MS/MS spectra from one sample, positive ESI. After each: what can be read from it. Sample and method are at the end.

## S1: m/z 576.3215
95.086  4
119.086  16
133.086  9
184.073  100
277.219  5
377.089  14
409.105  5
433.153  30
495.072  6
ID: Fragments with one fitting formula: 133.086 C6H13O3+, 119.086 C9H11+. Observed at 19.3 min.

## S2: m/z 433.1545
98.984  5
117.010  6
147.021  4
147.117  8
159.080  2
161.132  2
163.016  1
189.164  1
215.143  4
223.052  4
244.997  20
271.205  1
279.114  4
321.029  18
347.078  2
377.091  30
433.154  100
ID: Precursor loses C4H8 to 377.091. Fragments with one fitting formula: 161.132 C12H17+, 147.117 C11H15+. Observed at 19.4 min.

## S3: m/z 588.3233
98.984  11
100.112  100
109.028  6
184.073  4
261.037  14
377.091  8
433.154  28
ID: Fragments with one fitting formula: 109.028 C6H5O2+, 100.112 C6H14N+. Observed at 19.4 min.

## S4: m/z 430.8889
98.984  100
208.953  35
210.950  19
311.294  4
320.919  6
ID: Likely inorganic or metal-containing ion. Observed at 19.5 min.

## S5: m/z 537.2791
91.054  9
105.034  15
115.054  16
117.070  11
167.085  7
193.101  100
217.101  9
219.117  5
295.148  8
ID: Fragments with one fitting formula: 117.070 C9H9+, 115.054 C9H7+, 91.054 C7H7+. Observed at 19.5 min.

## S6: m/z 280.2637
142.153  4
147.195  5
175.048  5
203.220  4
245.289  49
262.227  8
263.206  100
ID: Ion formula C18H34NO+; adduct and structure open. This scan alone may not settle the call. Much of the strong signal is not assigned to this ion. Observed at 19.6 min.

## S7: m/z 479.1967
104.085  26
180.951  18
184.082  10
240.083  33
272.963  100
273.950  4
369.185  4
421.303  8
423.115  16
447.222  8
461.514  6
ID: Ion formula probably C21H37O8P2+. This scan alone may not settle the call. Much of the strong signal is not assigned to this ion. Observed at 19.8 min.

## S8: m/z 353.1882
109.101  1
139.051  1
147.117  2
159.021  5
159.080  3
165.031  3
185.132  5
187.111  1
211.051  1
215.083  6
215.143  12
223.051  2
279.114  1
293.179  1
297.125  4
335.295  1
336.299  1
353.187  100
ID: Precursor loses C4H8 to 297.125. Fragments with one fitting formula: 147.117 C11H15+, 109.101 C8H13+. Formula candidates: C19H30O4P+ (89% of fragment height). Observed at 19.9 min.

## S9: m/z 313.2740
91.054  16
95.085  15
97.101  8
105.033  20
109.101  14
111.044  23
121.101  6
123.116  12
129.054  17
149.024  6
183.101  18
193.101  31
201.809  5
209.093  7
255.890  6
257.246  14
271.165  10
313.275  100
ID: Ion formula C19H37O3+; adduct and structure open. This scan alone may not settle the call. Observed at 20.1 min.

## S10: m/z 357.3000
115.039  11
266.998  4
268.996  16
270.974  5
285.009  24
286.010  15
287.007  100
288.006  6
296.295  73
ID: Ion formula probably C21H41O4+. This scan alone may not settle the call. Much of the strong signal is not assigned to this ion. Observed at 20.3 min.

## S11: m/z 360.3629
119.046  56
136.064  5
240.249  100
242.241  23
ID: Ion formula C25H46N+; adduct and structure open. This scan alone may not settle the call. Observed at 20.4 min.

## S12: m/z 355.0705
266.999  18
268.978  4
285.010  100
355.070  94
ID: Likely siloxane background ion. Observed at 20.4 min.

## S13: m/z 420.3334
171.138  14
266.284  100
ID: Ion formula probably C22H46NO6+. Observed at 20.4 min.
Fragment ions: 171.138 C10H19O2+; 266.284 C18H36N+ loss of C4H10O6

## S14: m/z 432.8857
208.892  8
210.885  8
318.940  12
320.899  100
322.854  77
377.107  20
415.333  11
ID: Likely inorganic or metal-containing ion. This scan alone may not settle the call. Observed at 20.5 min.

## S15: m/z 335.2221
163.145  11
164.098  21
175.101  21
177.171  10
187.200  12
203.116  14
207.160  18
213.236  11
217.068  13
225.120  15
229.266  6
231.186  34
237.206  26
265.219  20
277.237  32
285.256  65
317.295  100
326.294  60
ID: Ion formula C20H31O4+; adduct and structure open. This scan alone may not settle the call. Observed at 20.6 min.

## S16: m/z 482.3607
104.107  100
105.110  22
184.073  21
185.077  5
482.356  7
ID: Probably LPC O-16:0, C24H52NO6P, as [M+H]+. Observed at 20.6 min.
Fragment ions: 104.107 C5H14NO+; 184.073 C5H15NO4P+; 482.356 C24H53NO6P+ (precursor)

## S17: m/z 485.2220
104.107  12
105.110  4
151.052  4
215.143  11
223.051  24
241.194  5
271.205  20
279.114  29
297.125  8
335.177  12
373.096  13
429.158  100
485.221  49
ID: Precursor loses C4H8 to 429.158. Fragments with one fitting formula: 104.107 C5H14NO+. Observed at 20.7 min.

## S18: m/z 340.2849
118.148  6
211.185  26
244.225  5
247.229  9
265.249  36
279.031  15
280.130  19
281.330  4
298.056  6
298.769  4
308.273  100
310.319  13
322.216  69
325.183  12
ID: Ion formula probably C20H38NO3+. Observed at 20.8 min.

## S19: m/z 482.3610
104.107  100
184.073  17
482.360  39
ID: Probably LPC O-16:0, C24H52NO6P, as [M+H]+. Observed at 20.9 min.
Fragment ions: 104.107 C5H14NO+; 184.073 C5H15NO4P+; 482.360 C24H53NO6P+ (precursor)

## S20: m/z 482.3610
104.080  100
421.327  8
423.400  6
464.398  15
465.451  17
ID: Ion formula C24H53NO6P+; adduct and structure open. This scan alone may not settle the call. Much of the strong signal is not assigned to this ion. Observed at 20.9 min.

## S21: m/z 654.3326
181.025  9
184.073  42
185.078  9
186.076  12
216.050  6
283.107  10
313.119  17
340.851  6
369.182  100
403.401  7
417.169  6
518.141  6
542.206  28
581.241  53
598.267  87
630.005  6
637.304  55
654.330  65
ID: Ion formula probably C33H54NO8P2+. This spectrum alone may not be enough to confirm it. Observed at 21.1 min.
Fragment ions: 184.073 C5H15NO4P+; 313.119 C15H22O5P+; 369.182 C19H30O5P+; 542.206 C25H38NO8P2+ loss of C8H16; 581.241 C29H43O8P2+ loss of C4H11N; 598.267 C29H46NO8P2+ loss of C4H8; 637.304 C33H51O8P2+ loss of NH3; 654.330 C33H54NO8P2+ (precursor)

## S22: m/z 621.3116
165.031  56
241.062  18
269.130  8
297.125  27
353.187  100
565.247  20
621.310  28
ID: Ion formula probably C33H51O7P2+. Observed at 21.7 min.
Possible structures for C33H50O7P2 [M+H]+ (probability): CC(C)(C)c1ccc(OP2(=O)OCC3(CO2)COP(=O)(c2ccc(C(C)(C)C)cc2C(C)(C)C)OC3)c(C(C)(C)C)c1 (in silico): 14%; other: 86%
Fragment ions: 165.031 C5H10O4P+; 241.062 C11H14O4P+; 269.130 C14H22O3P+; 297.125 C15H22O4P+; 353.187 C19H30O4P+; 565.247 C29H43O7P2+ loss of C4H8; 621.310 C33H51O7P2+ (precursor)

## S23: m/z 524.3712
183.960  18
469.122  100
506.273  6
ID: Ion formula probably C26H55NO7P+. Much of the strong signal is not assigned to this ion. Observed at 21.8 min.

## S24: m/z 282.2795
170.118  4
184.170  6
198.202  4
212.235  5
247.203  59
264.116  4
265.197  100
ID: Ion formula C18H36NO+; adduct and structure open. This scan alone may not settle the call. Much of the strong signal is not assigned to this ion. Observed at 22.1 min.

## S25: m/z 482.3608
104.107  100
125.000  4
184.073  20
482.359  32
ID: Probably LPC O-16:0, C24H52NO6P, as [M+H]+. Observed at 22.3 min.
Fragment ions: 104.107 C5H14NO+; 125.000 C2H6O4P+; 184.073 C5H15NO4P+; 482.359 C24H53NO6P+ (precursor)

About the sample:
Source: Homo sapiens
MS platform: LTQ Orbitrap Velos
Preparation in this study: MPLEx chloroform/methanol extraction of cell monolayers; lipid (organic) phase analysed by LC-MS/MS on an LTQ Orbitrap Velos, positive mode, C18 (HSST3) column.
Run details: time: 12 h; treatment: pandemic H1N1 influenza virus (Cal04); material: cultured lung cells, lipid extract; strain: Calu-3; extract: MPLEx chloroform/methanol, organic phase (lipids); method: lipidomics LC-MS/MS, positive mode, C18 column, LTQ Orbitrap Velos
Data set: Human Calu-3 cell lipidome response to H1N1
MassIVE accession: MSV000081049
